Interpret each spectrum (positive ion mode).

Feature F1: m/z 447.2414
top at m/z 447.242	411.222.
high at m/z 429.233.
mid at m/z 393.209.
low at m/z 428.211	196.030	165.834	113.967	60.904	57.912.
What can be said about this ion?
Neutral losses: H2O to 429.233, 2 H2O to 411.222, 3 H2O to 393.209. Candidate ion formulas, none certain: C26H36KN2O2+ (69% of fragment height); C25H36ClN2O3+ (64% of fragment height). RT 4.9 min.

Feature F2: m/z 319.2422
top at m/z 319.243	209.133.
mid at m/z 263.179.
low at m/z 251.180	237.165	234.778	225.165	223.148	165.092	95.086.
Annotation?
Best ion formula, uncertain: C24H31+. Estimated probability 0.69. RT 4.9 min.
Peaks:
319.243 precursor
263.179 C20H23+ loss of C4H8
237.165 C18H21+ loss of C6H10
223.148 C17H19+ loss of C7H12
209.133 C16H17+ loss of C8H14

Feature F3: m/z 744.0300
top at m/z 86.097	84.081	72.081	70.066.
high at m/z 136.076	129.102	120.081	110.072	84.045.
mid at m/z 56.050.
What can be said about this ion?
Low-mass fragments fit 136.076 C8H10NO+, 129.102 C6H13N2O+, 120.081 C8H10N+, 110.072 C5H8N3+, 86.097 C5H12N+, 84.081 C5H10N+, 84.045 C4H6NO+, 72.081 C4H10N+, 70.066 C4H8N+, 56.050 C3H6N+. RT 4.9 min.

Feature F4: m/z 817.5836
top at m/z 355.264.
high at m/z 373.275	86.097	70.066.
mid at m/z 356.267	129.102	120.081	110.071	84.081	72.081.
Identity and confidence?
Low-mass fragments fit 129.102 C6H13N2O+, 120.081 C8H10N+, 110.071 C5H8N3+, 86.097 C5H12N+, 84.081 C5H10N+, 72.081 C4H10N+, 70.066 C4H8N+. RT 4.9 min.

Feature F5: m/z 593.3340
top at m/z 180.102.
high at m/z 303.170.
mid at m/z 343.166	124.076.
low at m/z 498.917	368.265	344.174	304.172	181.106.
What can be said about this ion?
[M+H]+ of C33H44N4O6; best candidate, uncertain: Urobilinogen, CCC1=C(C)C(Cc2[nH]c(Cc3[nH]c(CC4NC(=O)C(C)=C4CC)c(C)c3CCC(=O)O)c(CCC(=O)O)c2C)NC1=O. Likely class: Tetrapyrroles and derivatives. Estimated probability 0.64. RT 5.0 min.
Peaks:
343.166 C19H23N2O4+
303.170 C17H23N2O3+
180.102 C10H14NO2+
124.076 C7H10NO+
Structure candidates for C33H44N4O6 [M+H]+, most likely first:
Urobilinogen, CCC1=C(C)C(Cc2[nH]c(Cc3[nH]c(CC4NC(=O)C(C)=C4CC)c(C)c3CCC(=O)O)c(CCC(=O)O)c2C)NC1=O: 64%
CCC1=C(C)C(Cc2[nH]c(Cc3[nH]c(CC4NC(=O)C(CC)=C4C)c(C)c3CCC(=O)O)c(CCC(=O)O)c2C)NC1=O: 6%
not listed: 30%

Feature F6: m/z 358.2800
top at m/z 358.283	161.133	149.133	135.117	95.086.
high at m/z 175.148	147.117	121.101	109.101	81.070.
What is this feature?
Low-mass fragments fit 149.133 C11H17+, 147.117 C11H15+, 135.117 C10H15+, 121.101 C9H13+, 109.101 C8H13+, 95.086 C7H11+, 81.070 C6H9+. RT 5.0 min.

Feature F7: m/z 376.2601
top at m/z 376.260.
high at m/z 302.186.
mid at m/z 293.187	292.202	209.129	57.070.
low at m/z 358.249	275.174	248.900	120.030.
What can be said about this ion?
[M+H]+ of C21H33N3O3, probably CC(C)(C)C(=O)Nc1cc(NC(=O)C(C)(C)C)cc(NC(=O)C(C)(C)C)c1. Estimated probability 0.75. RT 5.2 min.
Peaks:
376.260 precursor
358.249 C21H32N3O2+ loss of H2O
302.186 C17H24N3O2+ loss of C4H10O
293.187 C16H25N2O3+ loss of C5H9N
292.202 C16H26N3O2+ loss of C5H8O
209.129 C11H17N2O2+ loss of C10H17NO
57.070 C4H9+
Structure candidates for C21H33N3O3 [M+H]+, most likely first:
CC(C)(C)C(=O)Nc1cc(NC(=O)C(C)(C)C)cc(NC(=O)C(C)(C)C)c1: 75%
not listed: 25%

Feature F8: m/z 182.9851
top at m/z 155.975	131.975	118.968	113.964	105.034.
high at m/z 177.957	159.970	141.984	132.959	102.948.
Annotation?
Likely inorganic or metal-containing ion. Estimated probability 0.80. RT 5.2 min.

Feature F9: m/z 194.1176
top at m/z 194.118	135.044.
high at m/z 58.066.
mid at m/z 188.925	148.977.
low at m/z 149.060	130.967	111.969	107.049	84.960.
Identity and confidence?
[M]+ of C11H16NO2; best candidate, uncertain: (4-carboxyphenyl)methyl-trimethylazanium, C[N+](C)(C)Cc1ccc(C(=O)O)cc1. Estimated probability 0.57. RT 5.3 min.
Peaks:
194.118 precursor
135.044 C8H7O2+ loss of C3H9N
58.066 C3H8N+ loss of C8H8O2
Structure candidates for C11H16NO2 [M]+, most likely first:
(4-carboxyphenyl)methyl-trimethylazanium, C[N+](C)(C)Cc1ccc(C(=O)O)cc1: 57%
(3-carboxyphenyl)methyl-trimethylazanium, C[N+](C)(C)Cc1cccc(C(=O)O)c1: 6%
not listed: 37%

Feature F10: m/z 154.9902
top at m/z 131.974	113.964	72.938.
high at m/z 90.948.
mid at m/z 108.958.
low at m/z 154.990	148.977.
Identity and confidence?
Likely inorganic or metal-containing ion. Estimated probability 0.80. RT 5.3 min.

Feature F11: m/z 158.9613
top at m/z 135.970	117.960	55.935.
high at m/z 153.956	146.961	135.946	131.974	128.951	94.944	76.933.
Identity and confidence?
Likely inorganic or metal-containing ion. Estimated probability 0.80. RT 5.4 min.

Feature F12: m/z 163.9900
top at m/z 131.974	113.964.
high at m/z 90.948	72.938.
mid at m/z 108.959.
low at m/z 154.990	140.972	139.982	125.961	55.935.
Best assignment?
Likely inorganic or metal-containing ion. Estimated probability 0.80. RT 5.4 min.

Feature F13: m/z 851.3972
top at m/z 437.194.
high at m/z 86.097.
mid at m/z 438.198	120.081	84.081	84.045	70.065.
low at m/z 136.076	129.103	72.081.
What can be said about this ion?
Low-mass fragments fit 120.081 C8H10N+, 86.097 C5H12N+, 84.081 C5H10N+, 70.065 C4H8N+. RT 5.5 min.

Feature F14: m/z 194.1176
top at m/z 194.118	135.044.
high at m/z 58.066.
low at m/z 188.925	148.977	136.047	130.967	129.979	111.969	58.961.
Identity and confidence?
Ion formula C11H16NO2+; adduct and structure open. A better scan would help confirm this. Estimated probability 0.97. RT 5.8 min.
Peaks:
194.118 precursor
135.044 C8H7O2+ loss of C3H9N
58.066 C3H8N+ loss of C8H8O2
Structure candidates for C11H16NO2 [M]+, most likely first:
(4-carboxyphenyl)methyl-trimethylazanium, C[N+](C)(C)Cc1ccc(C(=O)O)cc1: 47%
not listed: 53%

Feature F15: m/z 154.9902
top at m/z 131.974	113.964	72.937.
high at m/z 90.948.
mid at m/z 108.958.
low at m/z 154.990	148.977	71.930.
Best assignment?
Likely inorganic or metal-containing ion. Estimated probability 0.80. RT 5.8 min.

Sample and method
Acquired on: Q Exactive
Method: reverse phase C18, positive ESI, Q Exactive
Run type: blank
Project: ABX 3D Mouse Plates 1-16
Tags: 3DMouse
